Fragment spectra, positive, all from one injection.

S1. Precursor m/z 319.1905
81.0701 (24, C6H9+), 93.0700 (27, C7H9+), 95.0492 (23, C6H7O+), 95.0856 (27, C7H11+), 105.0701 (25, C8H9+), 107.0857 (37, C8H11+), 109.1013 (37, C8H13+), 119.0857 (41, C9H11+), 121.1013 (34, C9H13+), 133.1012 (30, C10H13+), 134.1093 (26, C10H14+•), 135.0805 (21, C9H11O+), 145.1013 (37), 157.1015 (27, C12H13+), 159.1170 (24, C12H15+), 163.1117 (28, C11H15O+), 171.1171 (29, C13H15+), 173.1328 (27, C13H17+), 199.1120 (21, C14H15O+), 227.1432 (24, C16H19O+ (loss of C3H8O3)), 241.1589 (21, C17H21O+ (loss of C2H6O3)), 259.1700 (23, C17H23O2+ (loss of C2H4O2)), 273.1861 (31, C18H25O2+ (loss of CH2O2)), 283.1706 (27), 287.1654 (21, C18H23O3+ (loss of CH4O)), 301.1812 (68), 301.2174 (32), 319.1913 (100, C19H27O4+ (precursor))
Annotation: Composition C19H27O4+; not identified further. Estimated probability 0.99. RT = 534 s

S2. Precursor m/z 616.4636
97.0647 (4, C6H9O+), 107.0857 (4, C8H11+), 109.0650 (4, C7H9O+), 115.0755 (16, C6H11O2+), 117.0911 (100, C6H13O2+), 119.0857 (4, C9H11+), 133.1011 (4, C10H13+), 145.1013 (4), 175.1331 (43, C9H19O3+), 233.1751 (16, C12H25O4+)
Annotation: [M+NH4]+ of C30H62O11; probably PPG (10), CC(O)COC(C)COC(C)COC(C)COC(C)COC(C)COC(C)COC(C)COC(C)COC(C)CO or a near isomer. Class: Organooxygen compounds. Estimated probability 0.86. RT = 552 s.
Chance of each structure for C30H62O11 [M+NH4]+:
PPG (10), CC(O)COC(C)COC(C)COC(C)COC(C)COC(C)COC(C)COC(C)COC(C)COC(C)CO 0.22
something else 0.78

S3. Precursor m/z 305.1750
81.0700 (18, C6H9+), 93.0700 (20, C7H9+), 95.0856 (22, C7H11+), 105.0698 (17, C8H9+), 107.0855 (23, C8H11+), 109.0651 (17, C7H9O+), 109.1013 (21, C8H13+), 119.0852 (23, C9H11+), 121.1012 (21, C9H13+), 133.1014 (19, C10H13+), 135.0806 (20, C9H11O+), 143.0856 (19, C11H11+), 145.1014 (26), 147.1172 (20, C11H15+), 157.1013 (20, C12H13+), 159.1169 (25, C12H15+), 171.1169 (24, C13H15+), 179.0704 (17, C10H11O3+), 185.1324 (17, C14H17+), 187.1327 (21, C10H19O3+), 227.1436 (20, C16H19O+ (loss of C2H6O3)), 241.1591 (18, C17H21O+ (loss of CH2O2 + H2O)), 245.1540 (24, C16H21O2+ (loss of C2H4O2)), 257.2671 (100), 259.1696 (36, C17H23O2+ (loss of CH2O2)), 287.1645 (49, C18H23O3+ (loss of H2O)), 287.2030 (36), 305.1746 (71, C18H25O4+ (precursor))
Annotation: Composition C18H25O4+; not identified further. Estimated probability 1.00. RT = 552 s

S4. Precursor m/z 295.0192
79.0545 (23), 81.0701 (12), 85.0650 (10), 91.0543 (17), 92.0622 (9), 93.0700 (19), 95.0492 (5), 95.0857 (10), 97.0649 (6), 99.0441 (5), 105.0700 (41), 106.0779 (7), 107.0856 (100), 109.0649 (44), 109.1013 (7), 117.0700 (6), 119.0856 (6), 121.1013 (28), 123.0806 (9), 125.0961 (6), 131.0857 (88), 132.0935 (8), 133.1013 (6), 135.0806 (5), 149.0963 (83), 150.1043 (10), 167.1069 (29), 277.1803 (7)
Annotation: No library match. No formula scored well. Low-mass fragments fit 93.0700 C7H9+, 91.0543 C7H7+, 85.0650 C5H9O+, 81.0701 C6H9+, 79.0545 C6H7+. Often a marker: 91.0543 (benzyl or tropylium); isomers are possible. RT = 553 s

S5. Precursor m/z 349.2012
81.0702 (29, C6H9+), 83.0495 (28, C5H7O+), 93.0700 (27, C7H9+), 95.0856 (40, C7H11+), 105.0701 (29, C8H9+), 107.0856 (45, C8H11+), 109.0650 (29, C7H9O+), 109.1013 (32, C8H13+), 118.0864 (100), 119.0857 (28, C9H11+), 121.1013 (37, C9H13+), 123.0805 (28, C8H11O+), 133.1012 (43, C10H13+), 135.0806 (29, C9H11O+), 145.1011 (36), 157.1014 (31, C12H13+), 159.1172 (27, C12H15+), 162.1126 (35), 163.1133 (31), 171.1171 (43, C13H15+), 172.1205 (35), 271.1696 (33, C18H23O2+ (loss of C2H6O3)), 272.1723 (27), 285.1853 (44, C19H25O2+ (loss of CH2O2 + H2O)), 313.1804 (37, C20H25O3+ (loss of 2 H2O)), 331.1909 (60, C20H27O4+ (loss of H2O)), 332.1939 (46), 349.2015 (66, C20H29O5+ (precursor))
Annotation: Ion C20H29O5+, likely [M+H]+ of C20H28O5; structure open. Estimated probability 0.96. RT = 554 s

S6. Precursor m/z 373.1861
81.0701 (13, C6H9+), 83.0495 (22, C5H7O+), 93.0700 (15, C7H9+), 95.0856 (19, C7H11+), 101.0599 (23, C5H9O2+), 105.0701 (14, C8H9+), 107.0854 (15, C8H11+), 109.0653 (9, C7H9O+), 109.1013 (16, C8H13+), 111.0441 (64, C6H7O2+), 119.0858 (19, C9H11+), 121.1015 (13, C9H13+), 123.0805 (10, C8H11O+), 129.0547 (29, C6H9O3+), 133.1012 (14, C10H13+), 135.0806 (10, C9H11O+), 145.1017 (12), 147.1171 (10, C11H15+), 157.1015 (11, C12H13+), 159.1167 (10, C12H15+), 161.0961 (9, C11H13O+), 163.0755 (10, C10H11O2+), 169.0861 (23, C9H13O3+), 171.1170 (11, C13H15+), 187.0967 (100, C9H15O4+), 227.1251 (12), 355.1901 (16), 355.2279 (11)
Annotation: Composition C18H29O8+; not identified further. A better scan would help confirm this. Estimated probability 0.94. RT = 555 s

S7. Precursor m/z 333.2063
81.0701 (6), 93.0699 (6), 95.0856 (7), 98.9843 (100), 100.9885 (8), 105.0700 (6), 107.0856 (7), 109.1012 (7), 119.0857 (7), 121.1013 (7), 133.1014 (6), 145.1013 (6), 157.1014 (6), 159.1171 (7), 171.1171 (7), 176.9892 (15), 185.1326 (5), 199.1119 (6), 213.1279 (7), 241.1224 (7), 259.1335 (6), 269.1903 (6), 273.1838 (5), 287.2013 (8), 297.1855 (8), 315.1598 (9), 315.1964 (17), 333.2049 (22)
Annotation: Composition C20H29O4+; not identified further. Much of the strong signal is not assigned to this ion. RT = 566 s

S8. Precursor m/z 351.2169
81.0701 (30, C6H9+), 93.0699 (28, C7H9+), 95.0856 (33, C7H11+), 105.0700 (28, C8H9+), 107.0856 (46, C8H11+), 109.0649 (24, C7H9O+), 109.1013 (34, C8H13+), 113.0962 (40, C7H13O+), 119.0856 (33, C9H11+), 121.1013 (39, C9H13+), 123.0805 (34, C8H11O+), 125.0962 (29, C8H13O+), 131.0856 (29, C10H11+), 133.1014 (30, C10H13+), 135.0805 (28, C9H11O+), 137.0961 (24, C9H13O+), 139.0754 (26, C8H11O2+), 145.1012 (30), 151.0755 (23, C9H11O2+), 159.1171 (32, C12H15+), 173.1327 (33, C13H17+), 191.1431 (37, C13H19O+), 287.2004 (24, C19H27O2+ (loss of CH2O2 + H2O)), 288.2324 (72), 289.2162 (50, C19H29O2+ (loss of CH2O3)), 315.1962 (41, C20H27O3+ (loss of 2 H2O)), 333.2061 (100, C20H29O4+ (loss of H2O)), 351.2169 (98, C20H31O5+ (precursor))
Annotation: Ion C20H31O5+, likely [M+H]+ of C20H30O5; structure open. Estimated probability 0.84. RT = 566 s.
Chance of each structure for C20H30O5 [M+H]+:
CC1C2=CC(=O)OC2(O)CC2C1C(O)CC1C(C)(CO)CCCC21C 0.50
CC1=CC2OC(=O)C(C)=C2CCC(C)(O)C2CCC(C)(O)C(CC1)O2 0.03
something else 0.47

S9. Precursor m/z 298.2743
81.0701 (57, C6H9+), 83.0858 (36, C6H11+), 93.0701 (20, C7H9+), 95.0856 (64, C7H11+), 97.1012 (33, C7H13+), 101.0598 (36, C5H9O2+), 105.0336 (40), 107.0857 (25, C8H11+), 109.1013 (56, C8H13+), 111.1169 (20, C8H15+), 121.1013 (31, C9H13+), 123.1169 (24, C9H15+), 133.1013 (26, C10H13+), 135.1168 (31, C10H15+), 147.1167 (24, C11H15+), 161.1330 (21, C12H17+), 163.0756 (100), 203.1432 (22), 223.1694 (34), 231.1382 (27), 239.2370 (33, C16H31O+ (loss of C2H5NO)), 245.2267 (29, C18H29+ (loss of 2 H2O + NH3)), 249.1487 (25), 263.1633 (22), 263.1997 (40), 263.2359 (24), 281.1740 (20), 281.2101 (27)
Annotation: Composition C18H36NO2+; not identified further. Estimated probability 1.00. RT = 576 s

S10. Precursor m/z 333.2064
81.0701 (20, C6H9+), 93.0699 (21, C7H9+), 95.0856 (22, C7H11+), 105.0699 (12, C8H9+), 107.0856 (39, C8H11+), 109.1013 (19, C8H13+), 119.0856 (17, C9H11+), 121.1013 (20, C9H13+), 131.0857 (14, C10H11+), 133.1013 (14, C10H13+), 135.0803 (13, C9H11O+), 135.1169 (16, C10H15+), 145.1013 (17), 147.1169 (12, C11H15+), 149.0964 (11, C10H13O+), 153.0912 (16, C9H13O2+), 157.1014 (13, C12H13+), 159.1171 (16, C12H15+), 171.1171 (13, C13H15+), 224.2012 (19), 255.1747 (12, C18H23O+ (loss of C2H6O3)), 256.2274 (100), 263.2006 (14, C17H27O2+ (loss of C3H2O2)), 283.1694 (12, C19H23O2+ (loss of CH6O2)), 287.2004 (23, C19H27O2+ (loss of CH2O2)), 297.1853 (11, C20H25O2+ (loss of 2 H2O)), 315.1959 (35, C20H27O3+ (loss of H2O)), 333.2063 (82, C20H29O4+ (precursor))
Annotation: Composition C20H29O4+; not identified further. Estimated probability 1.00. RT = 591 s

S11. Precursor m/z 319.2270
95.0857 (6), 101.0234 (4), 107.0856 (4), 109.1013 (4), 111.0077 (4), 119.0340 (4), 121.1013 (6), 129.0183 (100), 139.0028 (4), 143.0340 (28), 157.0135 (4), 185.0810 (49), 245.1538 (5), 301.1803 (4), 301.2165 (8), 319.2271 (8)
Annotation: Composition C20H31O3+; not identified further. A better scan would help confirm this. Much of the strong signal is not assigned to this ion. RT = 592 s

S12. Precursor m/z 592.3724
85.1014 (17, C6H13+), 89.0599 (100, C4H9O2+), 97.1013 (5, C7H13+), 117.0912 (6, C6H13O2+), 133.0861 (58, C6H13O3+), 177.1124 (16, C8H17O4+), 257.2478 (11, C16H33O2+), 301.2741 (7, C18H37O3+), 327.2017 (12, C14H31O8+), 495.3899 (52, C26H55O8+ (loss of H3NO3S)), 512.4163 (15)
Annotation: Tentatively CCCCCCCCCCCCOCCOCCOCCOCCOCCOCCOCCOS(=O)(=O)O or a related isomer (C26H54O11S, [M+NH4]+). Class: Organic sulfuric acids and derivatives. Estimated probability 0.57. RT = 597 s.
Chance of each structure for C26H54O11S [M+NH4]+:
CCCCCCCCCCCCOCCOCCOCCOCCOCCOCCOCCOS(=O)(=O)O 0.57
something else 0.43

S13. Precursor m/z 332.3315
81.0702 (8, C6H9+), 91.0544 (16, C7H7+), 93.0700 (6, C7H9+), 95.0856 (11, C7H11+), 107.0857 (7, C8H11+), 109.1013 (7, C8H13+), 119.0857 (91, C9H11+), 121.1013 (7, C9H13+), 123.1171 (4, C9H15+), 133.1017 (6, C10H13+), 135.1167 (5, C10H15+), 136.1119 (5, C9H14N+), 145.1013 (4), 147.1169 (4, C11H15+), 149.0602 (6), 212.2373 (13, C14H30N+), 223.0638 (14), 225.0435 (7), 269.1910 (5), 287.2020 (5), 297.1850 (6), 299.0622 (4), 315.1968 (11), 332.3316 (100, C23H42N+ (precursor))
Annotation: Tentatively Benzyl-dimethyl-tetradecylammonium, CCCCCCCCCCCCCC[N+](C)(C)Cc1ccccc1 or a related isomer (C23H42N, [M]+). Class: Benzene and substituted derivatives. A better scan would help confirm this. Estimated probability 0.57. RT = 607 s.
Chance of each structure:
Benzyl-dimethyl-tetradecylammonium, CCCCCCCCCCCCCC[N+](C)(C)Cc1ccccc1 as [M]+ 0.57
Piptamine(antibiotic), CCCCCCCCCCCCCCCN(C)Cc1ccccc1 as [M+H]+ 0.03
N-benzylhexadecan-1-amine, CCCCCCCCCCCCCCCCNCc1ccccc1 as [M+H]+ 0.03
something else 0.37

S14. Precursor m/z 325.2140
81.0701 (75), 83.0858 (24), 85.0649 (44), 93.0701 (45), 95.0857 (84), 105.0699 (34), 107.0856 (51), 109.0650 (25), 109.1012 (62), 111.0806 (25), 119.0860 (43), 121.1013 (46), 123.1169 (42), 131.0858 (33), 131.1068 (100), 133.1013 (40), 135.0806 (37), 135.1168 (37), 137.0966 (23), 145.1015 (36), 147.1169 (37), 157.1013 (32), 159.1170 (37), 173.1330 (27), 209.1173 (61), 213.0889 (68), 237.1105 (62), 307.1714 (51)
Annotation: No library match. Ranked ion formulas (unconfirmed): C15H34O5P+ 0.35. Low-mass fragments fit 173.1330 C13H17+, 159.1170 C12H15+, 157.1013 C12H13+, 147.1169 C11H15+, 137.0966 C9H13O+, 135.1168 C10H15+, 135.0806 C9H11O+, 133.1013 C10H13+, 131.1068 C7H15O2+, 131.0858 C10H11+, 123.1169 C9H15+, 121.1013 C9H13+, 119.0860 C9H11+, 111.0806 C7H11O+, 109.1012 C8H13+, 109.0650 C7H9O+, 107.0856 C8H11+, 105.0699 C8H9+, 95.0857 C7H11+, 93.0701 C7H9+, 85.0649 C5H9O+, 83.0858 C6H11+, 81.0701 C6H9+. RT = 615 s

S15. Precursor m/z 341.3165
81.0701 (29, C6H9+), 83.0857 (8, C6H11+), 93.0700 (14, C7H9+), 95.0856 (35, C7H11+), 105.0701 (7, C8H9+), 107.0856 (17, C8H11+), 109.1012 (31, C8H13+), 119.0856 (15, C9H11+), 121.1012 (16, C9H13+), 123.1168 (15, C9H15+), 127.1118 (30, C8H15O+), 133.1013 (11, C10H13+), 135.1169 (26, C10H15+), 137.1325 (7, C10H17+), 145.1014 (8), 147.1168 (9, C11H15+), 149.1328 (9, C11H17+), 153.1275 (11, C10H17O+), 163.1484 (8, C12H19+), 169.1223 (17, C10H17O2+), 243.2115 (9), 261.2216 (21), 278.2480 (9, C18H32NO+ (loss of C2H9NO)), 279.2321 (100), 281.1901 (10), 296.2590 (92, C18H34NO2+ (loss of C2H7N)), 296.2939 (9), 323.2008 (15)
Annotation: Composition C20H41N2O2+; not identified further. This ion alone may not settle the call. Estimated probability 0.91. RT = 618 s

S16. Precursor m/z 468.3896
85.1013 (12, C6H13+), 89.0598 (100), 101.0599 (4, C5H9O2+), 133.0860 (70), 149.0236 (7), 177.1123 (24), 195.1226 (6, C8H19O5+), 227.2005 (7, C14H27O2+), 239.1488 (5, C10H23O6+), 283.1754 (70, C12H27O7+), 423.3322 (37, C22H47O7+ (loss of C2H7N))
Annotation: Ion C24H54NO7+, likely [M+NH4]+ of C24H50O7; structure open. Class: Organooxygen compounds. Estimated probability 0.81. RT = 625 s.
Chance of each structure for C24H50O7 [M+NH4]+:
Hexaethylene glycol monododecyl ether, CCCCCCCCCCCCOCCOCCOCCOCCOCCOCCO 0.38
CCCCCCCCCCC(C)OCCOCCOCCOCCOCCOCCO (in silico) 0.05
something else 0.57

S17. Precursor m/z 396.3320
85.1013 (21, C6H13+), 89.0598 (100, C4H9O2+), 133.0860 (58, C6H13O3+), 151.0967 (4, C6H15O4+), 177.1123 (10, C8H17O4+), 229.2166 (6), 239.1492 (28, C10H23O6+), 379.3058 (29, C20H43O6+ (loss of NH3))
Annotation: Tentatively 2-[2-[2-[2-(2-decoxyethoxy)ethoxy]ethoxy]ethoxy]ethanol, CCCCCCCCCCOCCOCCOCCOCCOCCO or a related isomer (C20H42O6, [M+NH4]+). Class: Organooxygen compounds. Estimated probability 0.51. RT = 627 s.
Chance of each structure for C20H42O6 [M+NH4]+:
2-[2-[2-[2-(2-decoxyethoxy)ethoxy]ethoxy]ethoxy]ethanol, CCCCCCCCCCOCCOCCOCCOCCOCCO 0.51
CCCCC(C)CCCCOCCOCCOCCOCCOCCO 0.06
CCCCCCC(C)CCOCCOCCOCCOCCOCCO 0.05
CC(C)CCCCCCCOCCOCCOCCOCCOCCO 0.04
CCCCCC(C)CCCOCCOCCOCCOCCOCCO 0.04
something else 0.30

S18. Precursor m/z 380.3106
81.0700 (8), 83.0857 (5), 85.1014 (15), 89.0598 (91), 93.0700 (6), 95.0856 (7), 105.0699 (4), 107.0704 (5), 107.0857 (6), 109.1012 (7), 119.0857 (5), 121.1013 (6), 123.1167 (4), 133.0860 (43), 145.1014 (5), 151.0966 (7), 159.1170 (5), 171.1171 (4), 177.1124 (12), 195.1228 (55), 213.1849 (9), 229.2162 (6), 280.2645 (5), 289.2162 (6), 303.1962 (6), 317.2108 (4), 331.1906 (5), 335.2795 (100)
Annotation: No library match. No formula scored well. Low-mass fragments fit 151.0966 C6H15O4+, 133.0860 C6H13O3+, 121.1013 C9H13+, 109.1012 C8H13+, 107.0857 C8H11+, 95.0856 C7H11+, 93.0700 C7H9+, 89.0598 C4H9O2+, 85.1014 C6H13+, 83.0857 C6H11+, 81.0700 C6H9+. Often a marker: 133.0860 (polyethylene glycol unit), 89.0598 (polyethylene glycol unit); isomers are possible. RT = 629 s

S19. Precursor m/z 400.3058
89.0597 (46), 93.0698 (9, C7H9+), 121.0647 (76, C8H9O+), 133.0858 (26), 147.0803 (7, C10H11O+), 165.0909 (48, C10H13O2+), 177.1121 (6), 183.1014 (4, C10H15O3+), 199.0727 (5), 209.1171 (12, C12H17O3+), 233.1898 (6), 271.1538 (100, C14H23O5+ (*c1ccc(OCCOCCOCCOCCO)cc1)), 277.2160 (5), 383.2788 (8, C22H39O5+ (loss of NH3))
Annotation: Likely Triton X-45(n=4), CC(C)(C)CC(C)(C)c1ccc(OCCOCCOCCOCCO)cc1 (C22H38O5, [M+NH4]+). Class: Benzene and substituted derivatives. Estimated probability 0.79. RT = 630 s.
Chance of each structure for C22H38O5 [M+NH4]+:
Triton X-45(n=4), CC(C)(C)CC(C)(C)c1ccc(OCCOCCOCCOCCO)cc1 0.79
something else 0.21

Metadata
Source given for the study: environmental samples
Acquired on: Q Exactive
Study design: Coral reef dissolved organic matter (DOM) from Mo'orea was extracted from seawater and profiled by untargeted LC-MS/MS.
Setting: coral reef, Mo'orea
Material: seawater DOM (PPL extract)
Method: Q Exactive LC-MS/MS, PPL extract
Project: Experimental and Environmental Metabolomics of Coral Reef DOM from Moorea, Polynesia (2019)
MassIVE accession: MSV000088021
